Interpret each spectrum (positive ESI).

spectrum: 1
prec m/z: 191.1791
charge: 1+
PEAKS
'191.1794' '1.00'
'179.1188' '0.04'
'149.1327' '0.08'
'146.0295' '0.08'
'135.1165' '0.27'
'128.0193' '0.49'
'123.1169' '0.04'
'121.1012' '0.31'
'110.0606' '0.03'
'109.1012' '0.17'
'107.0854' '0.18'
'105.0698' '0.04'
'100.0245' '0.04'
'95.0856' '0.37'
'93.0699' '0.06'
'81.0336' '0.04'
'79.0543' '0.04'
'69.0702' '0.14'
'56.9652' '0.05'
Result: Composition C14H23+; not identified further. (p = 0.98). Elutes at 7.6 min.
Assigned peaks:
- 191.1794: precursor
- 149.1327: C11H17+ (loss of C3H6)
- 135.1165: C10H15+ (loss of C4H8)
- 123.1169: C9H15+ (loss of C5H8)
- 121.1012: C9H13+ (loss of C5H10)
- 109.1012: C8H13+ (loss of C6H10)
- 107.0854: C8H11+ (loss of C6H12)
- 105.0698: C8H9+ (loss of C6H14)
- 95.0856: C7H11+ (loss of C7H12)
- 93.0699: C7H9+ (loss of C7H14)
- 79.0543: C6H7+ (loss of C8H16)
- 69.0702: C5H9+ (loss of C9H14)

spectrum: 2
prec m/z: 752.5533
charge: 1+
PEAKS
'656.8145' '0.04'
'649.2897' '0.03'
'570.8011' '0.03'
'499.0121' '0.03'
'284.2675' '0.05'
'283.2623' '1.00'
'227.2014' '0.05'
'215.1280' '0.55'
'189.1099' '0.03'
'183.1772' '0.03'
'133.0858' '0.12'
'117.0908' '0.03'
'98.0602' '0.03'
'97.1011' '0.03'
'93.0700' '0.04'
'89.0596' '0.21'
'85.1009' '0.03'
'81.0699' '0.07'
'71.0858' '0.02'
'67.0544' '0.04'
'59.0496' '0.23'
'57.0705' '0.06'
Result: Fragments with one fitting formula: 89.0596 C4H9O2+, 81.0699 C6H9+, 59.0496 C3H7O+, 57.0705 C4H9+. Often a marker: 89.0596 (polyethylene glycol unit); isomers are possible. Elutes at 8.5 min.

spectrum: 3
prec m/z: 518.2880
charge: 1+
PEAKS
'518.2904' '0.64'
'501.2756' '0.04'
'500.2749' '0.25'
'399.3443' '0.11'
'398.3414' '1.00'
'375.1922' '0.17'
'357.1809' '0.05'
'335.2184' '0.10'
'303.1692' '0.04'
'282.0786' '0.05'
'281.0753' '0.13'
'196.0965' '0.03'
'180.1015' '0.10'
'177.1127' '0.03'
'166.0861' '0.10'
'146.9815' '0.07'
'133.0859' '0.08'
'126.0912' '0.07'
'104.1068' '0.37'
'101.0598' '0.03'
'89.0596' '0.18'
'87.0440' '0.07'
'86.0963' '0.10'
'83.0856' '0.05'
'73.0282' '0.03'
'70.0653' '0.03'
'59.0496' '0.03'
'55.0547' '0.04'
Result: Fragments with one fitting formula: 104.1068 C5H14NO+, 89.0596 C4H9O2+, 87.0440 C4H7O2+, 86.0963 C5H12N+, 83.0856 C6H11+. Often a marker: 104.1068 (choline), 89.0596 (polyethylene glycol unit); isomers are possible. Elutes at 3.8 min.

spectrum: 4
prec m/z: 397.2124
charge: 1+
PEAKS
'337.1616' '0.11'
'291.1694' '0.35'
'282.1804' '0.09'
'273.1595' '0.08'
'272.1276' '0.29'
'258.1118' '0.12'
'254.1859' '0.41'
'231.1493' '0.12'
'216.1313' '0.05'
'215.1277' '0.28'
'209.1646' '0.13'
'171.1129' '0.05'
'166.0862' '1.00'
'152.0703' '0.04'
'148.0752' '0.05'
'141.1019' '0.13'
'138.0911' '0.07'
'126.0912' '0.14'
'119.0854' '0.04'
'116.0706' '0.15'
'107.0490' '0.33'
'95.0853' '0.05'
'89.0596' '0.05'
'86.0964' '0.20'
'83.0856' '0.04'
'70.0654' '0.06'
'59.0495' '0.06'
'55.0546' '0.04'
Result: Ion formula probably C23H29N2O4+. (p = 0.61). Elutes at 3.8 min.
Assigned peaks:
- 291.1694: C16H23N2O3+ (loss of C7H6O)
- 273.1595: C16H21N2O2+ (loss of C7H8O2)
- 272.1276: C16H18NO3+ (loss of C7H11NO)
- 258.1118: C15H16NO3+ (loss of C8H13NO)
- 231.1493: C14H19N2O+ (loss of C9H10O3)
- 215.1277: C11H19O4+ (loss of C12H10N2)
- 209.1646: C12H21N2O+ (loss of C11H8O3)
- 171.1129: C8H15N2O2+
- 166.0862: C9H12NO2+
- 152.0703: C8H10NO2+
- 148.0752: C9H10NO+
- 141.1019: C7H13N2O+
- 138.0911: C8H12NO+
- 126.0912: C7H12NO+
- 119.0854: C9H11+
- 116.0706: C5H10NO2+
- 107.0490: C7H7O+
- 95.0853: C7H11+
- 86.0964: C5H12N+
- 83.0856: C6H11+
- 70.0654: C4H8N+
- 59.0495: C3H7O+
- 55.0546: C4H7+

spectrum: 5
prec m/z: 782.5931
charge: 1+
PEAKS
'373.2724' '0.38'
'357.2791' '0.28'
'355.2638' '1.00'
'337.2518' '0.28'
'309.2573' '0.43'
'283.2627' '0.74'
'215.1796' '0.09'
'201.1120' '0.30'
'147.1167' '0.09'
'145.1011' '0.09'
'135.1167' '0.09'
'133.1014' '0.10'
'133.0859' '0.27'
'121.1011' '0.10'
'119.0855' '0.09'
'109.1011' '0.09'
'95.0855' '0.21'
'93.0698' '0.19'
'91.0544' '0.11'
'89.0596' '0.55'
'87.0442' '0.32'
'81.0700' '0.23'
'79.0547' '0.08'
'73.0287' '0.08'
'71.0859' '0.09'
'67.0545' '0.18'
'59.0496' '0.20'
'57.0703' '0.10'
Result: Fragments with one fitting formula: 147.1167 C11H15+, 145.1011 C11H13+, 135.1167 C10H15+, 121.1011 C9H13+, 119.0855 C9H11+, 109.1011 C8H13+, 95.0855 C7H11+, 93.0698 C7H9+, 91.0544 C7H7+, 89.0596 C4H9O2+, 87.0442 C4H7O2+, 81.0700 C6H9+, 79.0547 C6H7+, 73.0287 C3H5O2+, 71.0859 C5H11+, 67.0545 C5H7+, 59.0496 C3H7O+, 57.0703 C4H9+. Often a marker: 89.0596 (polyethylene glycol unit); isomers are possible. Elutes at 8.3 min.

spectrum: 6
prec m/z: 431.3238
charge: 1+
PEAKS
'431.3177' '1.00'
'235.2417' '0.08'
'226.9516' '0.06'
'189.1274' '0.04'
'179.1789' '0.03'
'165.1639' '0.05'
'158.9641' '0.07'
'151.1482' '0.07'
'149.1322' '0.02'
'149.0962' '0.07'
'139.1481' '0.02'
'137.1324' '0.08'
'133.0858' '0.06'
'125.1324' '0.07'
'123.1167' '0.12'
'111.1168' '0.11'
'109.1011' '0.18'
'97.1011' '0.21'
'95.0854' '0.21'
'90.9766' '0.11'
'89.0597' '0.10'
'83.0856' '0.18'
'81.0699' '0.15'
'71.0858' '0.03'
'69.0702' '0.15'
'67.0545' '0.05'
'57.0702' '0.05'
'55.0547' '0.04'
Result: Fragments with one fitting formula: 165.1639 C12H21+, 151.1482 C11H19+, 149.1322 C11H17+, 149.0962 C10H13O+, 139.1481 C10H19+, 137.1324 C10H17+, 125.1324 C9H17+, 123.1167 C9H15+, 111.1168 C8H15+, 109.1011 C8H13+, 97.1011 C7H13+, 95.0854 C7H11+, 89.0597 C4H9O2+, 83.0856 C6H11+, 81.0699 C6H9+, 71.0858 C5H11+, 69.0702 C5H9+, 67.0545 C5H7+, 57.0702 C4H9+, 55.0547 C4H7+. Often a marker: 89.0597 (polyethylene glycol unit); isomers are possible. Elutes at 7.6 min.

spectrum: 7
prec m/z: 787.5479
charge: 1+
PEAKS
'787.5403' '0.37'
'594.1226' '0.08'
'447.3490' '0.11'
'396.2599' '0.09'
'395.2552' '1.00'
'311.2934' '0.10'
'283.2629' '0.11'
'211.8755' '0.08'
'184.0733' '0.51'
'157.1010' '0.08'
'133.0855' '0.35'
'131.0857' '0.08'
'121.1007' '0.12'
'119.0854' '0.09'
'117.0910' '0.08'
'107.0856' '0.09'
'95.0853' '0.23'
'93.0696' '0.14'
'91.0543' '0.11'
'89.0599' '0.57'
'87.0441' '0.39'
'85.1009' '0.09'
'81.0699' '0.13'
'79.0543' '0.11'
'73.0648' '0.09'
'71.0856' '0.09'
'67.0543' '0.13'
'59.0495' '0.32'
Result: Fragments with one fitting formula: 157.1010 C12H13+, 131.0857 C10H11+, 121.1007 C9H13+, 119.0854 C9H11+, 117.0910 C6H13O2+, 107.0856 C8H11+, 95.0853 C7H11+, 93.0696 C7H9+, 91.0543 C7H7+, 89.0599 C4H9O2+, 87.0441 C4H7O2+, 85.1009 C6H13+, 81.0699 C6H9+, 79.0543 C6H7+, 71.0856 C5H11+, 67.0543 C5H7+, 59.0495 C3H7O+. Often a marker: 89.0599 (polyethylene glycol unit); isomers are possible. Elutes at 8.3 min.

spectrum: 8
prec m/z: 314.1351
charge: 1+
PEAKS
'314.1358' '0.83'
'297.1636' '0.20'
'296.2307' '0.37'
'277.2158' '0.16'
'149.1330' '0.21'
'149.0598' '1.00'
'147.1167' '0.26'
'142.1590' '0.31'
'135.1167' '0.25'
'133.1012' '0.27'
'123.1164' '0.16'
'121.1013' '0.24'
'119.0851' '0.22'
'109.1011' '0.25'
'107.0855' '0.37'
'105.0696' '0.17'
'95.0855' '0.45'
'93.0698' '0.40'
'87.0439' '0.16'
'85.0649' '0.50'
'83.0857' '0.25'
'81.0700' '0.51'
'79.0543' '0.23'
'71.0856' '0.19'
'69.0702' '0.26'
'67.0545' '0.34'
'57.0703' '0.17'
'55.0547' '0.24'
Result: Fragments with one fitting formula: 149.1330 C11H17+, 147.1167 C11H15+, 142.1590 C9H20N+, 135.1167 C10H15+, 123.1164 C9H15+, 121.1013 C9H13+, 119.0851 C9H11+, 109.1011 C8H13+, 107.0855 C8H11+, 105.0696 C8H9+, 95.0855 C7H11+, 93.0698 C7H9+, 87.0439 C4H7O2+, 85.0649 C5H9O+, 83.0857 C6H11+, 81.0700 C6H9+, 79.0543 C6H7+, 71.0856 C5H11+, 69.0702 C5H9+, 67.0545 C5H7+, 57.0703 C4H9+, 55.0547 C4H7+. Candidate ion formulas, none certain: C11H25NO7P+ (95% of fragment height). Elutes at 4.8 min.

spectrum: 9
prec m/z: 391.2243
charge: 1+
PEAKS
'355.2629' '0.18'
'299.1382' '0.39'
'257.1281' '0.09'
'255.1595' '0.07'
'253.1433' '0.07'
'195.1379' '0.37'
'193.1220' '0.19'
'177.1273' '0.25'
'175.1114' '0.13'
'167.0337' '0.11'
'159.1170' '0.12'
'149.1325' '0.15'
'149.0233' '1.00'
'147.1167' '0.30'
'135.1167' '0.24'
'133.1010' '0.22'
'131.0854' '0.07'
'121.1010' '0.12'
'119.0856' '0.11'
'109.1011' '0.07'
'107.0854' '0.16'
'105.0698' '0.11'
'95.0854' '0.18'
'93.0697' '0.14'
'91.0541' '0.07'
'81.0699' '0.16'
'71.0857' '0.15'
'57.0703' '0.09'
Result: Ion formula probably C21H36KO4+. (p = 0.58). Elutes at 4.7 min.
Assigned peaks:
- 255.1595: C14H23O4+ (loss of C7H13K)
- 253.1433: C14H21O4+ (loss of C7H15K)
- 195.1379: C12H19O2+ (loss of C9H17KO2)
- 193.1220: C12H17O2+ (loss of C9H19KO2)
- 177.1273: C12H17O+
- 175.1114: C12H15O+
- 159.1170: C12H15+
- 149.1325: C11H17+
- 147.1167: C11H15+
- 135.1167: C10H15+
- 131.0854: C10H11+
- 121.1010: C9H13+
- 119.0856: C9H11+
- 109.1011: C8H13+
- 107.0854: C8H11+
- 105.0698: C8H9+
- 95.0854: C7H11+
- 93.0697: C7H9+
- 91.0541: C7H7+
- 81.0699: C6H9+
- 71.0857: C5H11+
- 57.0703: C4H9+

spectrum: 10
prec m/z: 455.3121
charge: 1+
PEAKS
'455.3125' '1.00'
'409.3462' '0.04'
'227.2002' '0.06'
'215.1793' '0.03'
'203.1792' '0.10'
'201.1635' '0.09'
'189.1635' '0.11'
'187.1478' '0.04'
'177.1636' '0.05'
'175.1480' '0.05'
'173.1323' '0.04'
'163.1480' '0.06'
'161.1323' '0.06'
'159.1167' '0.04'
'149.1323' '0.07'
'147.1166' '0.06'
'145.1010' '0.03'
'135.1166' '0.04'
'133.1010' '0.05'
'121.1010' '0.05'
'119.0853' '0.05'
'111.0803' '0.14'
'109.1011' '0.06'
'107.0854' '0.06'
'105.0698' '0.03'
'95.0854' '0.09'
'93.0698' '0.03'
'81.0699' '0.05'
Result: Ion formula probably C27H44NaO4+. This ion alone may not settle the call. (p = 0.88). Elutes at 6.4 min.
Assigned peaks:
- 455.3125: precursor
- 227.2002: C14H27O2+
- 215.1793: C16H23+
- 203.1792: C15H23+
- 201.1635: C15H21+
- 189.1635: C14H21+
- 187.1478: C14H19+
- 177.1636: C13H21+
- 175.1480: C13H19+
- 173.1323: C13H17+
- 163.1480: C12H19+
- 161.1323: C12H17+
- 159.1167: C12H15+
- 149.1323: C11H17+
- 147.1166: C11H15+
- 145.1010: C11H13+
- 135.1166: C10H15+
- 121.1010: C9H13+
- 119.0853: C9H11+
- 111.0803: C7H11O+
- 109.1011: C8H13+
- 107.0854: C8H11+
- 105.0698: C8H9+
- 95.0854: C7H11+
- 93.0698: C7H9+
- 81.0699: C6H9+

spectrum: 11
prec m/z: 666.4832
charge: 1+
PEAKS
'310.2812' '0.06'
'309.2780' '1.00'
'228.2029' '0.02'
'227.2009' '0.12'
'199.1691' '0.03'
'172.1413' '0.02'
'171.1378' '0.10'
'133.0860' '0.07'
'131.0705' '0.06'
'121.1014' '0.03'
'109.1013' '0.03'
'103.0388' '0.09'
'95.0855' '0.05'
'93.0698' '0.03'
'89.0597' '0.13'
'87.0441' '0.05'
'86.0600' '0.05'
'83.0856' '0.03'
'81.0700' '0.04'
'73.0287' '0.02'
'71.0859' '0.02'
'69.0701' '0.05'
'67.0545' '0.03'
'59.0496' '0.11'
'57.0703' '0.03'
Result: Candidate ion formulas, none certain: C38H69NO6P+ (96% of fragment height). Assuming C38H69NO6P+: fragments: 309.2780 C20H37O2+, 227.2009 C14H27O2+, 171.1378 C10H19O2+, 131.0705 C6H11O3+, 103.0388 C4H7O3+, 95.0855 C7H11+, 87.0441 C4H7O2+, 86.0600 C4H8NO+, 69.0701 C5H9+, 59.0496 C3H7O+. Elutes at 8.1 min.

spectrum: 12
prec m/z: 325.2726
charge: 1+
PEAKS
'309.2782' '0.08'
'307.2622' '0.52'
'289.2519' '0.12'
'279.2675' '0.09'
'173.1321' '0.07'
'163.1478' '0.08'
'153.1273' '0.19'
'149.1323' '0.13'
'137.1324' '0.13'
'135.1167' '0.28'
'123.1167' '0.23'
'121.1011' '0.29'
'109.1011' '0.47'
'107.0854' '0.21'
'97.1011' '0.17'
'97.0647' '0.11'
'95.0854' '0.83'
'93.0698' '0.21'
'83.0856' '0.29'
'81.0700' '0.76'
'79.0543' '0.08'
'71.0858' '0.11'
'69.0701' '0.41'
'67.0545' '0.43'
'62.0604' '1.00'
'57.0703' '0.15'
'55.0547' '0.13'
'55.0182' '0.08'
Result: Composition C20H37O3+; not identified further. (p = 0.91). Elutes at 7.4 min.
Assigned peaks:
- 307.2622: C20H35O2+ (loss of H2O)
- 289.2519: C20H33O+ (loss of 2 H2O)
- 279.2675: C19H35O+ (loss of CH2O2)
- 173.1321: C13H17+ (loss of C7H20O3)
- 163.1478: C12H19+ (loss of C8H18O3)
- 153.1273: C10H17O+ (loss of C10H20O2)
- 149.1323: C11H17+ (loss of C9H20O3)
- 137.1324: C10H17+ (loss of C10H20O3)
- 135.1167: C10H15+ (loss of C10H22O3)
- 123.1167: C9H15+
- 121.1011: C9H13+
- 109.1011: C8H13+
- 107.0854: C8H11+
- 97.1011: C7H13+
- 97.0647: C6H9O+
- 95.0854: C7H11+
- 93.0698: C7H9+
- 83.0856: C6H11+
- 81.0700: C6H9+
- 79.0543: C6H7+
- 71.0858: C5H11+
- 69.0701: C5H9+
- 67.0545: C5H7+
- 57.0703: C4H9+
- 55.0547: C4H7+
- 55.0182: C3H3O+

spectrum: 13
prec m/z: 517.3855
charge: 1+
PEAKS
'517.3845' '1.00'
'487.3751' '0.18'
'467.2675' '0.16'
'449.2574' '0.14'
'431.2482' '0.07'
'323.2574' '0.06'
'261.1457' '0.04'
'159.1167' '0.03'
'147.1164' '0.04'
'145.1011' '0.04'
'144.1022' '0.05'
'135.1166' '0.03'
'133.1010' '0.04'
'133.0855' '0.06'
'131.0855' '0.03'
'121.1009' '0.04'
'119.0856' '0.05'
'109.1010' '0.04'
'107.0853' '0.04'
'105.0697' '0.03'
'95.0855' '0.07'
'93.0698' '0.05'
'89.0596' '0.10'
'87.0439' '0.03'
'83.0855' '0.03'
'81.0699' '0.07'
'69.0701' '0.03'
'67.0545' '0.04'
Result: Neutral losses: CH2O to 487.3751. Fragments with one fitting formula: 159.1167 C12H15+, 147.1164 C11H15+, 145.1011 C11H13+, 144.1022 C7H14NO2+, 135.1166 C10H15+, 131.0855 C10H11+, 121.1009 C9H13+, 119.0856 C9H11+, 109.1010 C8H13+, 107.0853 C8H11+, 105.0697 C8H9+, 95.0855 C7H11+, 93.0698 C7H9+, 89.0596 C4H9O2+, 87.0439 C4H7O2+, 83.0855 C6H11+, 81.0699 C6H9+, 69.0701 C5H9+, 67.0545 C5H7+. Often a marker: 89.0596 (polyethylene glycol unit); isomers are possible. Elutes at 5.6 min.

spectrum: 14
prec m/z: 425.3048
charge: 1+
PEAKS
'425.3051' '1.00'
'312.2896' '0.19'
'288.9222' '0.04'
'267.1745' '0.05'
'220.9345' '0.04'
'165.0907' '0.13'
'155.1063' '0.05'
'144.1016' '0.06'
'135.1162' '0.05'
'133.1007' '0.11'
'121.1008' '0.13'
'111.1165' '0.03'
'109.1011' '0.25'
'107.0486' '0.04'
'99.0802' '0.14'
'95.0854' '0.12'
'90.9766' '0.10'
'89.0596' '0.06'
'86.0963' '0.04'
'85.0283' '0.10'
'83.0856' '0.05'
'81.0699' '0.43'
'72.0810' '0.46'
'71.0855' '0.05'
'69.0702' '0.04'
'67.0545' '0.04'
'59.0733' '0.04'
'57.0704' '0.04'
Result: Composition C28H41O3+; not identified further. This scan alone may not settle the call. (p = 0.94). Elutes at 7.7 min.
Chance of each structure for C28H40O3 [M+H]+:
- CC1=C(C)C(=O)OC(C(C)C2CCC3C4CCC5CC=CC(=O)C5(C)C4CCC23C)C1: 0.07
- CC1CC(C(C)C2CCC3C4CCC5=CC(=O)C=CC5(C)C4CCC23C)OC(=O)C1C: 0.07
- CC(C=CC(C)C1CCC2C3CCC4=CC(=O)C=CC4(C)C3CCC12C)C(C)C(=O)O: 0.04
- other: 0.82
Assigned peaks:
- 425.3051: precursor
- 267.1745: C19H23O+ (loss of C9H18O2)
- 165.0907: C10H13O2+
- 155.1063: C9H15O2+
- 135.1162: C10H15+
- 121.1008: C9H13+
- 111.1165: C8H15+
- 109.1011: C8H13+
- 107.0486: C7H7O+
- 99.0802: C6H11O+
- 95.0854: C7H11+
- 85.0283: C4H5O2+
- 83.0856: C6H11+
- 81.0699: C6H9+
- 71.0855: C5H11+
- 69.0702: C5H9+
- 67.0545: C5H7+
- 57.0704: C4H9+

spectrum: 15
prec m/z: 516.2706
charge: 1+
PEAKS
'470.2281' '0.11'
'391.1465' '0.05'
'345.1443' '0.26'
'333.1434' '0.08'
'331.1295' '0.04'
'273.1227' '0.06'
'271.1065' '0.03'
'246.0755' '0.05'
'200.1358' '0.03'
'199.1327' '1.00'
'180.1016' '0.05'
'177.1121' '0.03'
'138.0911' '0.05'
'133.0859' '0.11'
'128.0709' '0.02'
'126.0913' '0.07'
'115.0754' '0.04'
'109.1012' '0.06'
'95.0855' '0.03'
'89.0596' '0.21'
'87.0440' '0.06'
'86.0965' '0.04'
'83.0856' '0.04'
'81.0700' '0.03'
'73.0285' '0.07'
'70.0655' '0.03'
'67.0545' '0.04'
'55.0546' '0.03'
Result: Neutral losses: C2H6O to 470.2281. Fragments with one fitting formula: 109.1012 C8H13+, 89.0596 C4H9O2+, 87.0440 C4H7O2+, 73.0285 C3H5O2+. Often a marker: 89.0596 (polyethylene glycol unit); isomers are possible. Elutes at 4.2 min.

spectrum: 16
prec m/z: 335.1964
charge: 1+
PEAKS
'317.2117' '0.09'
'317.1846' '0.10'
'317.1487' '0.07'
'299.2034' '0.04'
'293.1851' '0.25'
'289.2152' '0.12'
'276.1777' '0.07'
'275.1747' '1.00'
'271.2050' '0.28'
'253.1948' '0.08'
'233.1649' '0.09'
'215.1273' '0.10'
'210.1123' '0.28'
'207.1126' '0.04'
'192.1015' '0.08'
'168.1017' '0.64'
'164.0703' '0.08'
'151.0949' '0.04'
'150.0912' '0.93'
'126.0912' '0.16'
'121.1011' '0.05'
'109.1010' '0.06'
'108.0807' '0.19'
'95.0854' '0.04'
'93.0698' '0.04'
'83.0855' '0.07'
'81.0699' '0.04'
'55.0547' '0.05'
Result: The ion at 168.1017 would be the monomer if this is a proton-bound dimer. Neutral losses: C2H2O to 293.1851, C2H4O2 to 275.1747. Candidate ion formulas, none certain: C18H27N2O4+ (77% of fragment height). If right, neutral C18H26N2O4, [M+H]+. Assuming C18H27N2O4+: peaks explained: 317.1846 C18H25N2O3+, 293.1851 C16H25N2O3+, 275.1747 C16H23N2O2+, 233.1649 C14H21N2O+, 215.1273 C11H19O4+, 210.1123 C11H16NO3+, 192.1015 C11H14NO2+, 168.1017 C9H14NO2+, 164.0703 C9H10NO2+, 150.0912 C9H12NO+, 126.0912 C7H12NO+, 121.1011 C9H13+, 109.1010 C8H13+, 108.0807 C7H10N+, 93.0698 C7H9+, 83.0855 C6H11+, 55.0547 C4H7+. Elutes at 3.7 min.

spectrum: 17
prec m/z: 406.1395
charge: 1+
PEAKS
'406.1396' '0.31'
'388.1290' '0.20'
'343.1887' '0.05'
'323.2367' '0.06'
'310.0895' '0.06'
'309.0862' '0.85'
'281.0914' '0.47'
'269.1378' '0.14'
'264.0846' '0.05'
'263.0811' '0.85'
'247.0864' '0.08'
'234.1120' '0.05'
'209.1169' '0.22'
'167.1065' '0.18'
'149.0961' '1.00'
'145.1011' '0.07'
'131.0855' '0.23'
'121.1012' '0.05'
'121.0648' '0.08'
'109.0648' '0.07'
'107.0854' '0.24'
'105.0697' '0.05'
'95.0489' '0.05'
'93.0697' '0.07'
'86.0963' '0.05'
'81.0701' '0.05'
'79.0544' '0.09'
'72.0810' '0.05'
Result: Ion formula probably C22H20N3O5+. (p = 0.83). Elutes at 4.2 min.
Assigned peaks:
- 406.1396: precursor
- 388.1290: C22H18N3O4+ (loss of H2O)
- 309.0862: C17H13N2O4+ (loss of C5H7NO)
- 281.0914: C16H13N2O3+ (loss of C6H7NO2)
- 263.0811: C16H11N2O2+ (loss of C6H9NO3)
- 247.0864: C16H11N2O+ (loss of C6H9NO4)
- 149.0961: C10H13O+
- 145.1011: C11H13+
- 131.0855: C10H11+
- 121.1012: C9H13+
- 121.0648: C8H9O+
- 109.0648: C7H9O+
- 107.0854: C8H11+
- 105.0697: C8H9+
- 95.0489: C6H7O+
- 93.0697: C7H9+
- 81.0701: C6H9+
- 79.0544: C6H7+
- 72.0810: C4H10N+

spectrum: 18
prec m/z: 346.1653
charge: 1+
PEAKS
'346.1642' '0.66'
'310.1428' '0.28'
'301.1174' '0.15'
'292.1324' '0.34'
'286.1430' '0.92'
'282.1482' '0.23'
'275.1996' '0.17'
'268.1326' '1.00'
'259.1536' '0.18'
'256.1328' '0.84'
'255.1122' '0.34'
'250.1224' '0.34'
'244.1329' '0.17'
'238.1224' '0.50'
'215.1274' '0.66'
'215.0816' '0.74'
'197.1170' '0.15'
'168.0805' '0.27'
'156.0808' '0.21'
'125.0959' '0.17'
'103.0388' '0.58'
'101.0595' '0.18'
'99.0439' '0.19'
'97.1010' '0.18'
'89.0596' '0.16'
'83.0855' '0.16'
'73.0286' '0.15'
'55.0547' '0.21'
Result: Likely formula C19H23NO5 ([M+H]+, ion C19H24NO5+). (p = 0.86). Elutes at 3.7 min.
Assigned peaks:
- 346.1642: precursor
- 310.1428: C19H20NO3+ (loss of 2 H2O)
- 292.1324: C19H18NO2+ (loss of 3 H2O)
- 286.1430: C17H20NO3+ (loss of C2H4O2)
- 282.1482: C18H20NO2+ (loss of CH2O2 + H2O)
- 268.1326: C17H18NO2+ (loss of C2H6O3)
- 256.1328: C16H18NO2+ (loss of C3H6O3)
- 250.1224: C17H16NO+ (loss of C2H8O4)
- 244.1329: C15H18NO2+ (loss of C4H6O3)
- 238.1224: C16H16NO+ (loss of C3H8O4)
- 215.1274: C11H19O4+ (loss of C8H5NO)
- 197.1170: C11H17O3+ (loss of C8H7NO2)
- 168.0805: C12H10N+ (loss of C7H14O5)
- 156.0808: C11H10N+ (loss of C8H14O5)
- 125.0959: C8H13O+
- 103.0388: C4H7O3+
- 101.0595: C5H9O2+
- 99.0439: C5H7O2+
- 97.1010: C7H13+
- 83.0855: C6H11+
- 73.0286: C3H5O2+
- 55.0547: C4H7+

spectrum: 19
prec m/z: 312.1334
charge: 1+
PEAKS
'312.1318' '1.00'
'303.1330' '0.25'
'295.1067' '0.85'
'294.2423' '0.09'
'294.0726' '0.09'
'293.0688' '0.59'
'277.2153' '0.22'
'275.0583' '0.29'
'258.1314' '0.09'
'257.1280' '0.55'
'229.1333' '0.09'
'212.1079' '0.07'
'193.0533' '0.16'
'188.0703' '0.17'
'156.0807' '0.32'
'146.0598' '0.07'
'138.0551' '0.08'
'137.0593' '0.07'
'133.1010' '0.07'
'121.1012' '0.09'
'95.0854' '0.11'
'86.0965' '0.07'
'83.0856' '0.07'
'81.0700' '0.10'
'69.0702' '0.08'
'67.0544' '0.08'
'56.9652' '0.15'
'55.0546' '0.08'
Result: Neutral losses: NH3 to 295.1067. Fragments with one fitting formula: 156.0807 C11H10N+, 138.0551 C7H8NO2+, 121.1012 C9H13+, 95.0854 C7H11+, 86.0965 C5H12N+, 83.0856 C6H11+, 81.0700 C6H9+, 69.0702 C5H9+, 67.0544 C5H7+, 55.0546 C4H7+. Elutes at 3.8 min.

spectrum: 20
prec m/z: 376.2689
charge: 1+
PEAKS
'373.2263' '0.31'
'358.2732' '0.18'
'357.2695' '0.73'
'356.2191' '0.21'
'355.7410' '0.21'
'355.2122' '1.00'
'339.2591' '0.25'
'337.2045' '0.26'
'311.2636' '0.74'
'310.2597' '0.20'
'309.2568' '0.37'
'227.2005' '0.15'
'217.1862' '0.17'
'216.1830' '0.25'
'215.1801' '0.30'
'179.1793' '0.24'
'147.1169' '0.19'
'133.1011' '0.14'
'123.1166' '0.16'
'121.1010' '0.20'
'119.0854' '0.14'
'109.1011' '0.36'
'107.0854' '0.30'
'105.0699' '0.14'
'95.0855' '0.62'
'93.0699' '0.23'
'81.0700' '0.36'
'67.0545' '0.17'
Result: Likely formula C19H34O6 ([M+NH4]+, ion C19H38NO6+). Elutes at 6.9 min.

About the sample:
Source: Homo sapiens
Mass spectrometer: Q Exactive
Study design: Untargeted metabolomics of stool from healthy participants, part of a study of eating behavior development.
Extract: ethanol-water (9:1)
Material: stool
Clinical group: healthy
Method: C18 RP-UHPLC, Q Exactive, positive mode
Dataset: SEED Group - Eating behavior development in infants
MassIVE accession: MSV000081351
